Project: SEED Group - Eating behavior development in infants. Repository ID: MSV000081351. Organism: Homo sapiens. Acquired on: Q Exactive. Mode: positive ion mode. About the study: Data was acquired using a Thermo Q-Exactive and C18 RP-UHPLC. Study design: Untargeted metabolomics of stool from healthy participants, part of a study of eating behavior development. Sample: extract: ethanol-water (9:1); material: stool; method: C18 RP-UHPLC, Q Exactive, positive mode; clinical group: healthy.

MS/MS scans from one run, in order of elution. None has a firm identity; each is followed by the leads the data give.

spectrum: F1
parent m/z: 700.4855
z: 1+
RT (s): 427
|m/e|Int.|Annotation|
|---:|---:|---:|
|57.0704|67|C4H9+|
|67.0546|54|C5H7+|
|71.0858|112|C5H11+|
|73.0287|63|C3H5O2+|
|81.0701|49|C6H9+|
|85.1013|68|C6H13+|
|87.0441|829|C4H7O2+|
|89.0598|415|C4H9O2+|
|91.0540|40||
|93.0699|48|C7H9+|
|95.0855|52|C7H11+|
|105.0698|37||
|109.1012|40||
|133.0860|210||
|177.1124|75|C8H17O4+|
|227.2007|999|C14H27O2+|
|228.2039|49||
|447.3469|37||
-> Likely CCCCCCCCCCCC(=O)OCCOCCOCCOCCOCCOCCOCCOCCOCCOCCOC(C)=O or a close isomer (C34H66O13, [M+NH4]+).
Chance of each structure for C34H66O13 [M+NH4]+: CCCCCCCCCCCC(=O)OCCOCCOCCOCCOCCOCCOCCOCCOCCOCCOC(C)=O 0.72; CCCCCCCCCCCC(=O)OCCOCCOCCOCCOCCOCCOCCOCCOCCOCCC(=O)OC 0.03; none of these 0.25

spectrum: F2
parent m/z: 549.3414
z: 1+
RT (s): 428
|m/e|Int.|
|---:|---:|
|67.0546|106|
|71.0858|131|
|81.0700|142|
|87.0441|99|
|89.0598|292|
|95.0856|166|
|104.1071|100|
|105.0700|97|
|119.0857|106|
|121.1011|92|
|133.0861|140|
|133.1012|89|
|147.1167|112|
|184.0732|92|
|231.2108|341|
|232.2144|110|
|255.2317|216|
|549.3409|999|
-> By mass alone: 147.1167 C11H15+, 119.0857 C9H11+, 105.0700 C8H9+, 104.1071 C5H14NO+, 95.0856 C7H11+, 89.0598 C4H9O2+, 87.0441 C4H7O2+, 81.0700 C6H9+, 71.0858 C5H11+, 67.0546 C5H7+. Commonly read as 104.1071 (choline), 89.0598 (polyethylene glycol unit), though other structures fit.

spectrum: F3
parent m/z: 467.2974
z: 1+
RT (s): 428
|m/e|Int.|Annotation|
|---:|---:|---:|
|57.0704|95|C4H9+|
|67.0546|80|C5H7+|
|71.0494|115|C4H7O+|
|71.0858|73|C5H11+|
|81.0701|133|C6H9+|
|89.0598|141||
|93.0698|83|C7H9+|
|95.0856|144|C7H11+|
|107.0855|80|C8H11+|
|109.1012|122|C8H13+|
|121.1011|128||
|135.1167|87|C10H15+|
|255.2316|114|C16H31O2+|
|294.3159|82||
|347.2557|139|C20H36NaO3+ (C4H8O4 lost)|
|407.2388|90|C21H36NaO6+ (C3H8O lost)|
|407.2836|296||
|467.2959|999|C24H44NaO7+ precursor|
-> C24H44NaO7+; most likely C24H44O7 as [M+Na]+. No structure assigned.

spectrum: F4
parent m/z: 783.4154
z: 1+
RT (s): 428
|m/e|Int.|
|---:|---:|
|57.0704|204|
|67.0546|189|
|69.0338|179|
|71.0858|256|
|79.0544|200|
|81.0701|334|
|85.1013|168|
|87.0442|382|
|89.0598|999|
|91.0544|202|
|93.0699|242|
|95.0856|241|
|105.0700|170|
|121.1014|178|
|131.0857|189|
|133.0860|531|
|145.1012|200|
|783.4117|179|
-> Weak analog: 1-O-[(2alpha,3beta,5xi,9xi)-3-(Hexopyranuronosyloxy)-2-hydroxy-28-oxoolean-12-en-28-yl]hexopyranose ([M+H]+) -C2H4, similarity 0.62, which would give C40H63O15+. By mass alone: 145.1012 C11H13+, 131.0857 C10H11+, 105.0700 C8H9+, 95.0856 C7H11+, 93.0699 C7H9+, 91.0544 C7H7+, 89.0598 C4H9O2+, 87.0442 C4H7O2+, 85.1013 C6H13+, 81.0701 C6H9+, 79.0544 C6H7+, 71.0858 C5H11+, 69.0338 C4H5O+, 67.0546 C5H7+, 57.0704 C4H9+. Commonly read as 91.0544 (benzyl or tropylium), 89.0598 (polyethylene glycol unit), though other structures fit.

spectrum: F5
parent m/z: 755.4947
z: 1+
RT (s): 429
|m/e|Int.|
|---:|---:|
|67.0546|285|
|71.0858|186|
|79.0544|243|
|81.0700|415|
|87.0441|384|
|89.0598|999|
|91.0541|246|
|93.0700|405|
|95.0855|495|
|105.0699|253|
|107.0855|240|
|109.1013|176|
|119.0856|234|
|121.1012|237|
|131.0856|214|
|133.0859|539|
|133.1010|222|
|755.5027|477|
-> Tentative formulas, best first: C41H71O12+ (score 0.54, explains 100%). Top candidate: [M+H]+ of C41H70O12. If C41H71O12+: fragments: 131.0856 C10H11+, 119.0856 C9H11+, 109.1013 C8H13+, 107.0855 C8H11+, 105.0699 C8H9+, 95.0855 C7H11+, 93.0700 C7H9+, 91.0541 C7H7+, 87.0441 C4H7O2+, 81.0700 C6H9+, 79.0544 C6H7+, 71.0858 C5H11+, 67.0546 C5H7+.

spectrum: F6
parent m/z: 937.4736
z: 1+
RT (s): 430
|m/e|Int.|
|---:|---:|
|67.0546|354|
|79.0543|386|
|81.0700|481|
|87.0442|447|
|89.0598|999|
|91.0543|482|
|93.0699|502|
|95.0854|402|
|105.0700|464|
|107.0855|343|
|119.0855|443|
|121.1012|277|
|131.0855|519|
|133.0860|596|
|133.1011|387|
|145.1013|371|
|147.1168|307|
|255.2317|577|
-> By mass alone: 147.1168 C11H15+, 145.1013 C11H13+, 131.0855 C10H11+, 119.0855 C9H11+, 107.0855 C8H11+, 105.0700 C8H9+, 95.0854 C7H11+, 93.0699 C7H9+, 91.0543 C7H7+, 89.0598 C4H9O2+, 87.0442 C4H7O2+, 81.0700 C6H9+, 79.0543 C6H7+, 67.0546 C5H7+. Commonly read as 91.0543 (benzyl or tropylium), 89.0598 (polyethylene glycol unit), though other structures fit.

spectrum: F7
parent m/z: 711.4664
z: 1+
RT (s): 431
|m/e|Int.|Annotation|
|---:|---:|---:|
|57.0704|146|C4H9+|
|67.0546|140|C5H7+|
|71.0858|241|C5H11+|
|73.0286|136|C3H5O2+|
|73.0651|95|C4H9O+|
|79.0550|86|C6H7+|
|81.0700|128|C6H9+|
|85.1012|145|C6H13+|
|87.0441|400|C4H7O2+|
|89.0597|999||
|91.0542|90|C7H7+|
|93.0698|137|C7H9+|
|95.0857|130|C7H11+|
|105.0700|102|C8H9+|
|107.0856|108|C8H11+|
|133.0859|478||
|177.1126|172||
|711.4659|732|C37H68NaO11+ precursor|
-> [M+Na]+ of C37H68O11; a weak lead is CCCCCCCCCc1ccc(OCCOCCOCCOCCOCCOCCOCCOCCOCCOCCOCC)cc1 or something close to it. Another ion of the same compound would help confirm this.

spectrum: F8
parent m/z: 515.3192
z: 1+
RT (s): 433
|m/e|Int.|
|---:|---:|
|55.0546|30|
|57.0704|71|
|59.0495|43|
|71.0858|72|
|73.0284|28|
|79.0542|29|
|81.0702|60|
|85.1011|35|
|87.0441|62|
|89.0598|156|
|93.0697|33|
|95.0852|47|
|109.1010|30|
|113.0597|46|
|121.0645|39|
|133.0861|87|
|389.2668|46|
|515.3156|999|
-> Tentative formulas, best first: C25H48NaO9+ (score 0.24, explains 100%); C27H47O9+ (score 0.11, explains 95%). By mass alone: 113.0597 C6H9O2+, 109.1010 C8H13+, 95.0852 C7H11+, 93.0697 C7H9+, 89.0598 C4H9O2+, 87.0441 C4H7O2+, 85.1011 C6H13+, 81.0702 C6H9+, 79.0542 C6H7+, 73.0284 C3H5O2+, 71.0858 C5H11+, 59.0495 C3H7O+, 57.0704 C4H9+, 55.0546 C4H7+. Commonly read as 89.0598 (polyethylene glycol unit), though other structures fit.

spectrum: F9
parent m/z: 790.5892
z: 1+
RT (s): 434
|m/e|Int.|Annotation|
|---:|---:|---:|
|57.0704|198|C4H9+|
|67.0546|70|C5H7+|
|71.0858|222|C5H11+|
|73.0289|68|C3H5O2+|
|73.0651|97|C4H9O+|
|81.0701|83|C6H9+|
|85.1013|141|C6H13+|
|87.0442|279|C4H7O2+|
|89.0598|973|C4H9O2+|
|95.0856|92|C7H11+|
|103.0390|350|C4H7O3+|
|117.0909|82|C6H13O2+|
|133.0860|520||
|177.1121|153|C8H17O4+|
|255.2318|999|C16H31O2+|
|256.2351|754||
|257.2380|92||
|447.3467|62||
-> Best ion formula, uncertain: C39H84NO14+. This scan alone may not settle the call.
Chance of each structure for C39H80O14 [M+NH4]+: CCCCCCCCCCCCCOCCOCCOCCOCCOCCOCCOCCOCCOCCOCCOCCOCCOCCO 0.31; none of these 0.69

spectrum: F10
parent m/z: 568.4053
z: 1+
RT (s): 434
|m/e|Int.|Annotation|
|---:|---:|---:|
|57.0704|244|C4H9+|
|67.0545|83|C5H7+|
|69.0702|67|C5H9+|
|71.0858|331|C5H11+|
|73.0288|98|C3H5O2+|
|81.0699|88|C6H9+|
|85.1013|169|C6H13+|
|87.0441|708|C4H7O2+|
|89.0598|674|C4H9O2+|
|93.0699|66|C7H9+|
|95.0855|119|C7H11+|
|115.0751|95|C6H11O2+|
|121.0646|102|C8H9O+|
|133.0860|340||
|177.1123|105|C8H17O4+|
|227.2008|999|C14H27O2+|
|228.2045|99||
|447.3475|64||
-> [M+NH4]+ of C28H54O10; a weak lead is CCCCCCCCCCCC(=O)OCCOCCOCCOCCOCCOCCOCCC(=O)OC or something close to it. Likely class: Fatty Acyls.
Chance of each structure for C28H54O10 [M+NH4]+: CCCCCCCCCCCC(=O)OCCOCCOCCOCCOCCOCCOCCC(=O)OC 0.41; CCCCCCCCCCCC(=O)OCCOCCOCCOCCOCCOCCOCCOC(C)=O 0.26; none of these 0.33

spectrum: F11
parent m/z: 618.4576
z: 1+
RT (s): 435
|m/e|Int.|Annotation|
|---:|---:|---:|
|57.0704|327|C4H9+|
|71.0858|746|C5H11+|
|73.0651|89|C4H9O+|
|85.1013|425|C6H13+|
|87.0441|549|C4H7O2+|
|89.0598|999||
|121.0648|282|C8H9O+|
|131.0704|194|C6H11O3+|
|133.0859|586||
|135.0805|93|C9H11O+|
|147.0804|178|C10H11O+|
|149.0963|94|C10H13O+|
|165.0910|144|C10H13O2+|
|175.0968|93|C8H15O4+|
|177.1123|140||
|247.2056|406|C17H27O+|
|291.2314|354|C19H31O2+|
|447.3468|83||
-> Best ion formula, uncertain: C33H64NO9+.

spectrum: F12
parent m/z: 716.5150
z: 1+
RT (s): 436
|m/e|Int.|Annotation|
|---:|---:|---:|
|57.0704|128|C4H9+|
|59.0496|54|C3H7O+|
|67.0547|46|C5H7+|
|71.0858|143|C5H11+|
|73.0651|48|C4H9O+|
|81.0701|58|C6H9+|
|85.1013|96|C6H13+|
|87.0441|150|C4H7O2+|
|89.0598|517|C4H9O2+|
|95.0855|47|C7H11+|
|103.0390|286|C4H7O3+|
|117.0909|49|C6H13O2+|
|131.0703|40||
|133.0859|266||
|177.1122|65|C8H17O4+|
|255.2318|999|C16H31O2+|
|256.2352|189||
|447.3481|36||
-> C35H74NO13+; most likely C35H70O13 as [M+NH4]+. No structure assigned.
Chance of each structure for C35H70O13 [M+NH4]+: CCCCCCCCCCCCCOCCOCCOCCOCCOCCOCCOCCOCCOCCOCCOCC(=O)O 0.49; none of these 0.51

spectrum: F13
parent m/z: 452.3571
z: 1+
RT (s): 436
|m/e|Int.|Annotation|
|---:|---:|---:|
|57.0704|43|C4H9+|
|59.0497|38||
|71.0856|55|C5H11+|
|81.0698|13||
|85.0284|53|C4H5O2+|
|85.1013|29||
|87.0441|11||
|89.0597|43|C4H9O2+|
|95.0856|27||
|98.9840|30||
|103.0754|33||
|109.1013|14||
|123.1168|11||
|133.0861|13||
|169.0265|28||
|171.1382|13||
|227.2007|999|C14H27O2+|
|228.2046|52||
-> [M+NH4]+ of C23H46O7; a weak lead is CCCCCCCCCCCC(=O)OCCOCCOCCOCCOCCOC or something close to it. Likely class: Fatty Acyls.
Chance of each structure for C23H46O7 [M+NH4]+: CCCCCCCCCCCC(=O)OCCOCCOCCOCCOCCOC 0.56; none of these 0.44

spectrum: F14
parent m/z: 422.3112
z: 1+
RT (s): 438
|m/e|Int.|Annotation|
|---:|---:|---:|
|57.0703|94|C4H9+|
|67.0546|31||
|69.0702|28||
|71.0858|81|C5H11+|
|81.0700|60|C6H9+|
|83.0857|42|C6H11+|
|85.1013|50|C6H13+|
|95.0855|80|C7H11+|
|97.1012|43|C7H13+|
|98.9842|120||
|109.1012|47|C8H13+|
|111.1168|18||
|117.0546|28||
|123.1168|21||
|155.0104|352||
|156.0137|22||
|227.2007|999|C14H27O2+ (C7H17NO5 lost)|
|228.2039|74||
-> C21H44NO7+; most likely C21H40O7 as [M+NH4]+. No structure assigned. This scan alone may not settle the call.
Chance of each structure for C21H40O7 [M+NH4]+: CCCCCCCCCCCC(=O)OCCOCCOCCOCC(=O)OC 0.23; 3-[2-[2-(2-dodecanoyloxyethoxy)ethoxy]ethoxy]propanoic acid, CCCCCCCCCCCC(=O)OCCOCCOCCOCCC(=O)O 0.18; none of these 0.59

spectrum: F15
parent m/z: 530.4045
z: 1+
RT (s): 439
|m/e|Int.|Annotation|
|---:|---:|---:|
|57.0703|408|C4H9+|
|71.0858|854|C5H11+|
|85.1013|541|C6H13+|
|87.0441|325|C4H7O2+|
|89.0597|752||
|121.0647|383|C8H9O+|
|131.0702|161|C6H11O3+|
|133.0859|451||
|147.0804|155|C10H11O+|
|165.0910|192|C10H13O2+|
|247.2054|509|C17H27O+|
|275.1097|247||
|291.2313|342|C19H31O2+|
|315.1803|119|C16H27O6+|
|319.1360|999||
|320.1395|337||
|471.3296|165||
|472.3329|133||
-> C29H56NO7+; most likely C29H52O7 as [M+NH4]+. No structure assigned.
Chance of each structure for C29H52O7 [M+NH4]+: CCCCCCCCCc1ccc(OCCOCCOCCOCCOCCOCCOCC)cc1 0.06; CCCCCCCCCCCc1ccc(OCCOCCOCCOCCOCCOCCO)cc1 (in silico) 0.05; none of these 0.89

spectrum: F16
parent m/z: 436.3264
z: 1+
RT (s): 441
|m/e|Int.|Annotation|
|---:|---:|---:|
|57.0703|19||
|71.0858|18||
|87.0441|103|C4H7O2+|
|95.0854|15||
|98.9842|105||
|103.0390|17||
|227.2007|277|C14H27O2+|
|228.2041|14||
|255.2318|999|C16H31O2+ (C6H15NO5 lost)|
|256.2349|64||
|401.2900|43|C22H41O6+ (H2O + NH3 lost)|
-> C22H46NO7+; most likely C22H42O7 as [M+NH4]+. No structure assigned.
Chance of each structure for C22H42O7 [M+NH4]+: CCCCCCCCCCCCCC(=O)OCCOCCOCCOCC(=O)O (in silico) 0.16; 2-[2-[2-(2-acetyloxyethoxy)ethoxy]ethoxy]ethyl dodecanoate, CCCCCCCCCCCC(=O)OCCOCCOCCOCCOC(C)=O 0.09; none of these 0.75

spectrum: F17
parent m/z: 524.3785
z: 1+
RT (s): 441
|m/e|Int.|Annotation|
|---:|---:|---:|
|57.0703|27||
|71.0858|21||
|81.0701|18||
|86.0966|22||
|89.0597|50|C4H9O2+|
|95.0856|24||
|103.0390|36||
|104.1070|104||
|133.0861|26||
|184.0733|115|C9H12O4+•|
|255.2317|999|C16H31O2+|
|256.2349|70||
|349.1995|22||
|403.2816|35||
|404.2856|17||
|409.2205|49||
|463.3019|32||
|464.3036|22||
-> C26H54NO9+; most likely C26H50O9 as [M+NH4]+. No structure assigned. This scan alone may not settle the call.
Chance of each structure for C26H50O9 [M+NH4]+: CCCCCCCCCCCC(=O)OCCOCCOCCOCCOCCOCCC(=O)OC 0.11; CCCCCCCCCCCC(=O)OCCOCCOCCOCCOCCOCCOC(C)=O 0.09; none of these 0.80

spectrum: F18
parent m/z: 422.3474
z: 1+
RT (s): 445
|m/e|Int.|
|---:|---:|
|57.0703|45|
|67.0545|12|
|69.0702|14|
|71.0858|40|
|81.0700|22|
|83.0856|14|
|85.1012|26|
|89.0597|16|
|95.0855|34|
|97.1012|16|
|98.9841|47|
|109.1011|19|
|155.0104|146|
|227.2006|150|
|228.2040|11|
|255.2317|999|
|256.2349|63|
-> Best ion formula, uncertain: C22H48NO6+. Some main peaks are unassigned, so the spectrum may be mixed.

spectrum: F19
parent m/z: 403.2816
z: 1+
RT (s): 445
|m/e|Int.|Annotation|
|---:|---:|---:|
|57.0704|19|C4H9+|
|67.0545|105|C5H7+|
|69.0702|49|C5H9+|
|81.0700|169|C6H9+|
|83.0857|47|C6H11+|
|95.0855|235|C7H11+|
|97.1012|35|C7H13+|
|109.1012|150|C8H13+|
|123.1167|125|C9H15+|
|135.1170|31|C10H15+|
|137.1324|63|C10H17+|
|151.1481|52|C11H19+|
|207.2104|137|C15H27+ (C8H13NaO4 lost)|
|247.2418|38|C18H31+ (C5H9NaO4 lost)|
|265.2529|25|C18H33O+ (C5H7NaO3 lost)|
|267.2325|41|C17H31O2+ (C6H9NaO2 lost)|
|310.3101|28||
|403.2829|999|C23H40NaO4+ precursor|
-> Best ion formula, uncertain: C23H40NaO4+. Another ion of the same compound would help confirm this.

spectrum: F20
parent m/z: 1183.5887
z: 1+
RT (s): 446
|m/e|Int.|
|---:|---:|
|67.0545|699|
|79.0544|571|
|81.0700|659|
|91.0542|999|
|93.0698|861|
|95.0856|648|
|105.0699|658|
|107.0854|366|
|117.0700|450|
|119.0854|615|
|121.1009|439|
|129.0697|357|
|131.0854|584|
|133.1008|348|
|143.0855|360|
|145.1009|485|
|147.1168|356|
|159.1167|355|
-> By mass alone: 159.1167 C12H15+, 147.1168 C11H15+, 145.1009 C11H13+, 143.0855 C11H11+, 131.0854 C10H11+, 129.0697 C10H9+, 119.0854 C9H11+, 117.0700 C9H9+, 107.0854 C8H11+, 105.0699 C8H9+, 95.0856 C7H11+, 93.0698 C7H9+, 91.0542 C7H7+, 81.0700 C6H9+, 79.0544 C6H7+, 67.0545 C5H7+. Commonly read as 91.0542 (benzyl or tropylium), though other structures fit.

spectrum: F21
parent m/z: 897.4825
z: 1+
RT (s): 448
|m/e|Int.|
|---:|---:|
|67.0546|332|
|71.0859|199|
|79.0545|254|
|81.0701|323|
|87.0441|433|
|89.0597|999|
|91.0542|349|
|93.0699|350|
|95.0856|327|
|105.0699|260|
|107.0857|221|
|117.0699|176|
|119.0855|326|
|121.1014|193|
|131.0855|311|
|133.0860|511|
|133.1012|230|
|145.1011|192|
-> By mass alone: 145.1011 C11H13+, 131.0855 C10H11+, 119.0855 C9H11+, 117.0699 C9H9+, 107.0857 C8H11+, 105.0699 C8H9+, 95.0856 C7H11+, 93.0699 C7H9+, 91.0542 C7H7+, 89.0597 C4H9O2+, 87.0441 C4H7O2+, 81.0701 C6H9+, 79.0545 C6H7+, 71.0859 C5H11+, 67.0546 C5H7+. Commonly read as 91.0542 (benzyl or tropylium), 89.0597 (polyethylene glycol unit), though other structures fit.

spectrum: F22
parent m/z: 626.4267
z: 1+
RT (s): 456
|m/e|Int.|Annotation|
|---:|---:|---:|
|57.0703|219|C4H9+|
|71.0858|302|C5H11+|
|81.0700|249|C6H9+|
|85.1013|181|C6H13+|
|87.0441|279|C4H7O2+|
|89.0597|757||
|95.0855|277|C7H11+|
|109.1013|158|C8H13+|
|133.0860|454||
|141.0182|145|C6H5O4+|
|151.0753|999|C9H11O2+|
|171.1380|742|C10H19O2+|
|177.0911|270|C11H13O2+|
|191.1064|331|C12H15O2+|
|205.1225|423|C13H17O2+|
|269.2473|779|C17H33O2+|
|295.2991|154|C20H39O+|
|415.3575|707|C28H47O2+|
-> Best ion formula, uncertain: C34H60NO9+.

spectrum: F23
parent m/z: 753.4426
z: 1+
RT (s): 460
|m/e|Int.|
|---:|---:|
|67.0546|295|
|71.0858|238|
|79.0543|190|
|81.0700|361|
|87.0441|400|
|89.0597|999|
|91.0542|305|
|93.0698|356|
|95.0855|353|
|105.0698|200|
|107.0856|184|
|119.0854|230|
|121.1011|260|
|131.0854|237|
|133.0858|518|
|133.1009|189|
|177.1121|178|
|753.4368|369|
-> Tentative formulas, best first: C40H65O13+ (score 0.54, explains 100%). Top candidate: [M+H]+ of C40H64O13. If C40H65O13+: main product ions: 177.1121 C8H17O4+, 131.0854 C10H11+, 119.0854 C9H11+, 107.0856 C8H11+, 105.0698 C8H9+, 95.0855 C7H11+, 93.0698 C7H9+, 91.0542 C7H7+, 89.0597 C4H9O2+, 87.0441 C4H7O2+, 81.0700 C6H9+, 79.0543 C6H7+, 71.0858 C5H11+, 67.0546 C5H7+.

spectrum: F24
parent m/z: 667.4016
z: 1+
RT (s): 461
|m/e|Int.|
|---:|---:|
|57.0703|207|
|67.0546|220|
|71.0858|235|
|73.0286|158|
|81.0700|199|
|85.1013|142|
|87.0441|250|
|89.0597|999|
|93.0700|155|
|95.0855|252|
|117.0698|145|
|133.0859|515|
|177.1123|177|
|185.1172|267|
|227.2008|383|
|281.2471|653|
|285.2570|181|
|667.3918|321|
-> Tentative formulas, best first: C31H59N2O13+ (score 0.11, explains 100%); C34H60NaO11+ (score 0.08, explains 100%). By mass alone: 117.0698 C9H9+, 95.0855 C7H11+, 93.0700 C7H9+, 89.0597 C4H9O2+, 87.0441 C4H7O2+, 85.1013 C6H13+, 81.0700 C6H9+, 73.0286 C3H5O2+, 71.0858 C5H11+, 67.0546 C5H7+, 57.0703 C4H9+. Commonly read as 89.0597 (polyethylene glycol unit), though other structures fit.

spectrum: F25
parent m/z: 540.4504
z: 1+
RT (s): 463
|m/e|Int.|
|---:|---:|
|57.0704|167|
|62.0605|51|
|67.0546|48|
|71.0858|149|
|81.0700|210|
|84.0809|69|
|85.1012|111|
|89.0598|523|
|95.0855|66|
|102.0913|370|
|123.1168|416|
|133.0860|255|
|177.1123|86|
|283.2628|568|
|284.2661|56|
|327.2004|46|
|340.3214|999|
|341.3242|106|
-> By mass alone: 123.1168 C9H15+, 102.0913 C5H12NO+, 95.0855 C7H11+, 89.0598 C4H9O2+, 85.1012 C6H13+, 84.0809 C5H10N+, 81.0700 C6H9+, 71.0858 C5H11+, 62.0605 C2H8NO+, 57.0704 C4H9+. Commonly read as 89.0598 (polyethylene glycol unit), though other structures fit.
